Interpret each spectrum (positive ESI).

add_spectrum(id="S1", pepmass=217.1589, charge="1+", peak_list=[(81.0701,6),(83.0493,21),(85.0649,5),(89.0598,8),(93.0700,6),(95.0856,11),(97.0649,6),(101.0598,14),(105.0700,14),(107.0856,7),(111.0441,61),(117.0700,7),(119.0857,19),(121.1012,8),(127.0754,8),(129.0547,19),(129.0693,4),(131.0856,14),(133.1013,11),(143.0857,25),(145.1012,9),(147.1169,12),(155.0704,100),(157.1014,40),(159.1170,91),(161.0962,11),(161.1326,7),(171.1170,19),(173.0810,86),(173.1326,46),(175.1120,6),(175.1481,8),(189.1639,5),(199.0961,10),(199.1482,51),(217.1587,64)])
The ion is C15H21O+. (p = 0.99). Retention time: 450 s.
Assigned peaks: 81.0701: C6H9+; 83.0493: C5H7O+; 85.0649: C5H9O+; 93.0700: C7H9+; 95.0856: C7H11+; 97.0649: C6H9O+; 105.0700: C8H9+; 107.0856: C8H11+; 117.0700: C9H9+; 119.0857: C9H11+; 121.1012: C9H13+; 129.0693: C10H9+; 131.0856: C10H11+; 133.1013: C10H13+; 143.0857: C11H11+; 145.1012: C11H13+; 147.1169: C11H15+; 157.1014: C12H13+; 159.1170: C12H15+; 161.0962: C11H13O+; 161.1326: C12H17+; 171.1170: C13H15+; 173.1326: C13H17+; 175.1120: C12H15O+; 175.1481: C13H19+; 189.1639: C14H21+; 199.1482: C15H19+; 217.1587: C15H21O+ precursor

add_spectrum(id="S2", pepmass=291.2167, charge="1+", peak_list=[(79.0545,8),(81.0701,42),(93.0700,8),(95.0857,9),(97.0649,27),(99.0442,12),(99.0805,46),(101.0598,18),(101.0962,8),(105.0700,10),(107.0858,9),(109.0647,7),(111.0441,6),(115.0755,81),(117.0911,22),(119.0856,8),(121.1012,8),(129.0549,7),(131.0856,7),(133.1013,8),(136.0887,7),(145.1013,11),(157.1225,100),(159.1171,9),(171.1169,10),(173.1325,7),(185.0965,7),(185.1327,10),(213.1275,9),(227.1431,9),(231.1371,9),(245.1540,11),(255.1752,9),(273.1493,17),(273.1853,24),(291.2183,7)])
Ion C15H31O5+, likely [M+H]+ of C15H30O5; structure open. (p = 0.85). Retention time: 452 s.
Assigned peaks: 79.0545: C6H7+; 81.0701: C6H9+; 93.0700: C7H9+; 95.0857: C7H11+; 97.0649: C6H9O+; 99.0442: C5H7O2+; 99.0805: C6H11O+; 101.0598: C5H9O2+; 101.0962: C6H13O+; 105.0700: C8H9+; 107.0858: C8H11+; 109.0647: C7H9O+; 111.0441: C6H7O2+; 115.0755: C6H11O2+; 117.0911: C6H13O2+; 119.0856: C9H11+; 121.1012: C9H13+; 129.0549: C6H9O3+; 131.0856: C10H11+; 133.1013: C10H13+; 145.1013: C11H13+; 157.1225: C9H17O2+; 159.1171: C12H15+; 173.1325: C13H17+; 291.2183: C15H31O5+ precursor

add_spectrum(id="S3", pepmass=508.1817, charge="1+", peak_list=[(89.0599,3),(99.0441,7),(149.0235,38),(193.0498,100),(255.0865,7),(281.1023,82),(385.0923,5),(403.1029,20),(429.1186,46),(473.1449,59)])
Tentatively O=C(OCCO)c1ccc(C(=O)OCCOC(=O)c2ccc(C(=O)OCCOCCO)cc2)cc1 or a related isomer (C24H26O11, [M+NH4]+). (p = 0.51). Retention time: 453 s.
Chance of each structure for C24H26O11 [M+NH4]+: O=C(OCCO)c1ccc(C(=O)OCCOC(=O)c2ccc(C(=O)OCCOCCO)cc2)cc1: 0.14; not listed: 0.86
Assigned peaks: 99.0441: C5H7O2+; 149.0235: C8H5O3+; 193.0498: C10H9O4+; 255.0865: C12H15O6+; 281.1023: C14H17O6+; 403.1029: C20H19O9+; 429.1186: C22H21O9+; 473.1449: C24H25O10+

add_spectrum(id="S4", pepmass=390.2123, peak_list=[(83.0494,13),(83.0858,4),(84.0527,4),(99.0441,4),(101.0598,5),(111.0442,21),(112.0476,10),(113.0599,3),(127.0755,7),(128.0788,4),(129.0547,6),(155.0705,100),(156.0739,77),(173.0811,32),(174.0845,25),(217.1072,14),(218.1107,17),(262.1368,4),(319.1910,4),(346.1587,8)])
Ion C18H32NO8+, likely [M+NH4]+ of C18H28O8; structure open. (p = 0.80). Retention time: 457 s.
Assigned peaks: 83.0494: C5H7O+; 101.0598: C5H9O2+; 111.0442: C6H7O2+; 127.0755: C7H11O2+; 129.0547: C6H9O3+; 155.0705: C8H11O3+; 173.0811: C8H13O4+; 217.1072: C10H17O5+

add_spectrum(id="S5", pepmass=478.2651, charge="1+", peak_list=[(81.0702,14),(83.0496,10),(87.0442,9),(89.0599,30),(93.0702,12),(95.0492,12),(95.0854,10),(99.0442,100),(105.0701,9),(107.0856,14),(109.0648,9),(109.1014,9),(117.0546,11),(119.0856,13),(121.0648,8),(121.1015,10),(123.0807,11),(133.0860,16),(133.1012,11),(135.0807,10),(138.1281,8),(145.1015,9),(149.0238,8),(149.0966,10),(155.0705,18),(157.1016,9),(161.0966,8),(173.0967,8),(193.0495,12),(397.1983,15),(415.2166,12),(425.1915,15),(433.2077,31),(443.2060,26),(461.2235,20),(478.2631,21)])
Ion C22H40NO10+, likely [M+NH4]+ of C22H36O10; structure open. This scan alone may not settle the call. (p = 0.78). Retention time: 458 s.
Assigned peaks: 81.0702: C6H9+; 83.0496: C5H7O+; 87.0442: C4H7O2+; 89.0599: C4H9O2+; 93.0702: C7H9+; 95.0492: C6H7O+; 95.0854: C7H11+; 99.0442: C5H7O2+; 105.0701: C8H9+; 107.0856: C8H11+; 109.0648: C7H9O+; 109.1014: C8H13+; 117.0546: C5H9O3+; 119.0856: C9H11+; 121.0648: C8H9O+; 121.1015: C9H13+; 123.0807: C8H11O+; 133.0860: C6H13O3+; 133.1012: C10H13+; 135.0807: C9H11O+; 145.1015: C11H13+; 149.0238: C8H5O3+; 149.0966: C10H13O+; 155.0705: C8H11O3+; 157.1016: C12H13+; 161.0966: C11H13O+; 173.0967: C12H13O+; 193.0495: C10H9O4+; 433.2077: C20H33O10+; 478.2631: C22H40NO10+ precursor

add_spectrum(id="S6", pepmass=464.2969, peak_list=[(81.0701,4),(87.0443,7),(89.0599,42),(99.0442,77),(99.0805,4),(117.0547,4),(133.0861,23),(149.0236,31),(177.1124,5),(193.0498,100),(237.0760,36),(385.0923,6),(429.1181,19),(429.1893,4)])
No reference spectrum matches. No confident formula. Fragments with one fitting formula: 133.0861 C6H13O3+, 99.0442 C5H7O2+, 89.0599 C4H9O2+, 87.0443 C4H7O2+. Possible markers: 133.0861 (polyethylene glycol unit), 89.0599 (polyethylene glycol unit). Retention time: 443 s.

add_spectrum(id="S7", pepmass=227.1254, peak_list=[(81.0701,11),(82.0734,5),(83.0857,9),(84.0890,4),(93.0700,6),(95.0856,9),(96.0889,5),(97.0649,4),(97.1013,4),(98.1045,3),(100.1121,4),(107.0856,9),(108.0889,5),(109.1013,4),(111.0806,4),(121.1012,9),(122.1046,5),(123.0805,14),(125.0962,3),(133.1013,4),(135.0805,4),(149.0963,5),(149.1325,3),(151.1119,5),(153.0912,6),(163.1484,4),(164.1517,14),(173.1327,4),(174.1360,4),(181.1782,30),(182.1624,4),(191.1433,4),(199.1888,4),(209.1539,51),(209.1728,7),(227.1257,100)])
Ion C10H20NaO4+, likely [M+Na]+ of C10H20O4; structure open. Retention time: 446 s.

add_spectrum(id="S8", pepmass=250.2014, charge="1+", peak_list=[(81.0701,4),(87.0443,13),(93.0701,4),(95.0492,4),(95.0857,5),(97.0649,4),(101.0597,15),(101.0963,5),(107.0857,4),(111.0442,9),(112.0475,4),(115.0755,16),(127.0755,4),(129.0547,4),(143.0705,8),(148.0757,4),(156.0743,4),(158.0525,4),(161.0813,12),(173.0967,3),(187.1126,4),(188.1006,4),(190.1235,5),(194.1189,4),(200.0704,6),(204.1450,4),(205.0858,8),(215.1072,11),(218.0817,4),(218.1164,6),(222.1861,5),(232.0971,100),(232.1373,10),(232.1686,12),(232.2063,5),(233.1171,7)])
Tentative composition C12H28NO4+. This ion alone may not settle the call. Retention time: 448 s.

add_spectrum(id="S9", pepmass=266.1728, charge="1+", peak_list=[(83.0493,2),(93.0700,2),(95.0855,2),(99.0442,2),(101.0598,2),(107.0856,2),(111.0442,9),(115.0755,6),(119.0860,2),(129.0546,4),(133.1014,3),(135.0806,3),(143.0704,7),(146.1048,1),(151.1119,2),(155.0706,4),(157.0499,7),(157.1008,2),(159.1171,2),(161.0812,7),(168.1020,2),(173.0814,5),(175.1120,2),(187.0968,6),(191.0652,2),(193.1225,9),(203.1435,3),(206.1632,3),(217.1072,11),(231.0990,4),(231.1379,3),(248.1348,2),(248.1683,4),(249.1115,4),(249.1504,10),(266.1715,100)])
The ion is C13H25NNaO3+. This ion alone may not settle the call. (p = 0.92). Retention time: 447 s.
Assigned peaks: 83.0493: C5H7O+; 93.0700: C7H9+; 95.0855: C7H11+; 99.0442: C5H7O2+; 101.0598: C5H9O2+; 107.0856: C8H11+; 111.0442: C6H7O2+; 115.0755: C6H11O2+; 119.0860: C9H11+; 129.0546: C6H9O3+; 133.1014: C10H13+; 135.0806: C9H11O+; 143.0704: C7H11O3+; 151.1119: C10H15O+; 155.0706: C8H11O3+; 157.1008: C12H13+; 159.1171: C12H15+; 168.1020: C9H14NO2+; 175.1120: C12H15O+; 193.1225: C12H17O2+; 266.1715: C13H25NNaO3+ precursor

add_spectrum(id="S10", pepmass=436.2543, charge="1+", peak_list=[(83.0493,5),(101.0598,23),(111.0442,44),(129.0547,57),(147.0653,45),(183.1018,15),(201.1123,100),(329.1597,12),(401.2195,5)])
Tentatively (AA-BD)2 linear, O=C(O)CCCCC(=O)OCCCCOC(=O)CCCCC(=O)OCCCCO (C20H34O9, [M+NH4]+). Class: Hydroxy acids and derivatives. (p = 0.63). Retention time: 449 s.
Chance of each structure for C20H34O9 [M+NH4]+: (AA-BD)2 linear, O=C(O)CCCCC(=O)OCCCCOC(=O)CCCCC(=O)OCCCCO: 0.63; not listed: 0.37
Assigned peaks: 83.0493: C5H7O+; 101.0598: C5H9O2+; 111.0442: C6H7O2+; 129.0547: C6H9O3+; 147.0653: C6H11O4+; 183.1018: C10H15O3+; 201.1123: C10H17O4+

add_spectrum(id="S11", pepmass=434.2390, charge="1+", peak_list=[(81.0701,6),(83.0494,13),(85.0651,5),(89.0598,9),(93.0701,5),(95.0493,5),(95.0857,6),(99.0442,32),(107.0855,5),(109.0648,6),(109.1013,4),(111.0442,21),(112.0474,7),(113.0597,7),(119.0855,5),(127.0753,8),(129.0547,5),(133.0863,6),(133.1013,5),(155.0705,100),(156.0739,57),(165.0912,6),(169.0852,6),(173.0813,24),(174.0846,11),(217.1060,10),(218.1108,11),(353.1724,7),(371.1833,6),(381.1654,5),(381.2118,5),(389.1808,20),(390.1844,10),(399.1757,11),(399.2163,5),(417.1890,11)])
Tentative composition C20H36NO9+. (p = 0.55). Retention time: 455 s.
Assigned peaks: 81.0701: C6H9+; 83.0494: C5H7O+; 85.0651: C5H9O+; 89.0598: C4H9O2+; 93.0701: C7H9+; 95.0493: C6H7O+; 95.0857: C7H11+; 99.0442: C5H7O2+; 107.0855: C8H11+; 109.0648: C7H9O+; 109.1013: C8H13+; 111.0442: C6H7O2+; 113.0597: C6H9O2+; 119.0855: C9H11+; 127.0753: C7H11O2+; 129.0547: C6H9O3+; 133.0863: C6H13O3+; 133.1013: C10H13+; 155.0705: C8H11O3+; 165.0912: C10H13O2+; 169.0852: C9H13O3+; 173.0813: C8H13O4+; 381.2118: C17H33O9+; 389.1808: C18H29O9+

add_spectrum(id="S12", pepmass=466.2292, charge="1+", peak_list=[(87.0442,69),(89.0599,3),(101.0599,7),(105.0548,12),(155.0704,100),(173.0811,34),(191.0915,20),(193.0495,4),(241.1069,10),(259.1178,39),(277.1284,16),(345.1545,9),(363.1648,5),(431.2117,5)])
Likely CC(O)CC(=O)OC(C)CC(=O)OC(C)CC(=O)OC(C)CC(=O)OC(C)CC(=O)O (C20H32O11, [M+NH4]+). Class: Carboxylic acids and derivatives. (p = 0.72). Retention time: 442 s.
Chance of each structure for C20H32O11 [M+NH4]+: CC(O)CC(=O)OC(C)CC(=O)OC(C)CC(=O)OC(C)CC(=O)OC(C)CC(=O)O: 0.72; not listed: 0.28
Assigned peaks: 87.0442: C4H7O2+; 101.0599: C5H9O2+; 105.0548: C4H9O3+; 155.0704: C8H11O3+; 173.0811: C8H13O4+; 191.0915: C8H15O5+; 241.1069: C12H17O5+; 259.1178: C12H19O6+; 277.1284: C12H21O7+; 345.1545: C16H25O8+; 363.1648: C16H27O9+

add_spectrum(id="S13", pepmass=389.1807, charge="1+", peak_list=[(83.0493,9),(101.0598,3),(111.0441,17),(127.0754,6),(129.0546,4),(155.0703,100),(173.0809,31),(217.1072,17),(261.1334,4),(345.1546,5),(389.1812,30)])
Tentative composition C18H29O9+. (p = 0.85). Retention time: 457 s.
Assigned peaks: 83.0493: C5H7O+; 111.0441: C6H7O2+; 127.0754: C7H11O2+; 129.0546: C6H9O3+; 155.0703: C8H11O3+; 173.0809: C8H13O4+; 217.1072: C10H17O5+; 345.1546: C16H25O8+; 389.1812: C18H29O9+ precursor

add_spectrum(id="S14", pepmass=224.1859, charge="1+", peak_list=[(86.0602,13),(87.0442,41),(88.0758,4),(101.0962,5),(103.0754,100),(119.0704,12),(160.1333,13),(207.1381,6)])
Ion C10H26NO4+, likely [M+NH4]+ of C10H22O4; structure open. (p = 0.70). Retention time: 442 s.
Chance of each structure for C10H22O4 [M+NH4]+: 1-[2-(2,2-dimethoxyethoxy)ethoxy]butane, CCCCOCCOCC(OC)OC: 0.19; not listed: 0.81
Assigned peaks: 87.0442: C4H7O2+; 101.0962: C6H13O+; 103.0754: C5H11O2+; 119.0704: C5H11O3+; 160.1333: C8H18NO2+

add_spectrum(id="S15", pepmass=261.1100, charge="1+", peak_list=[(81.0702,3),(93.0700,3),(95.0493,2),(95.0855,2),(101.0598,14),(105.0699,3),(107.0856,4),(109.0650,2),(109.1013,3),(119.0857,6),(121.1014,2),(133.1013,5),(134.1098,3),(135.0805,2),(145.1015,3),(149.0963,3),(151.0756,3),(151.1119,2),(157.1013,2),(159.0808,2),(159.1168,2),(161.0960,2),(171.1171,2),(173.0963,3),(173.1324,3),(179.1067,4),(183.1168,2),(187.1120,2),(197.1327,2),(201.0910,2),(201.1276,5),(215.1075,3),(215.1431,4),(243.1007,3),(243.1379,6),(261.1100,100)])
Ion C13H18NaO4+, likely [M+Na]+ of C13H18O4; structure open. (p = 0.86). Retention time: 451 s.
Assigned peaks: 81.0702: C6H9+; 93.0700: C7H9+; 95.0493: C6H7O+; 95.0855: C7H11+; 101.0598: C5H9O2+; 105.0699: C8H9+; 107.0856: C8H11+; 109.0650: C7H9O+; 109.1013: C8H13+; 119.0857: C9H11+; 121.1014: C9H13+; 133.1013: C10H13+; 134.1098: C10H14+•; 135.0805: C9H11O+; 145.1015: C11H13+; 149.0963: C10H13O+; 151.0756: C9H11O2+; 151.1119: C10H15O+; 157.1013: C12H13+; 159.0808: C11H11O+; 159.1168: C12H15+; 161.0960: C11H13O+; 173.0963: C12H13O+; 179.1067: C11H15O2+; 187.1120: C13H15O+; 201.0910: C13H13O2+; 261.1100: C13H18NaO4+ precursor

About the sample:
Source given for the study: environmental samples
MS platform: Q Exactive
Study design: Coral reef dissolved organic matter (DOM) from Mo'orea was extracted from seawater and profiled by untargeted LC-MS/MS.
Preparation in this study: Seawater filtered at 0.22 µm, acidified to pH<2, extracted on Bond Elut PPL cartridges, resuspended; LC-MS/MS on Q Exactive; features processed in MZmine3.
Method: Q Exactive LC-MS/MS, PPL extract
Setting: coral reef, Mo'orea
Material: seawater DOM (PPL extract)
Data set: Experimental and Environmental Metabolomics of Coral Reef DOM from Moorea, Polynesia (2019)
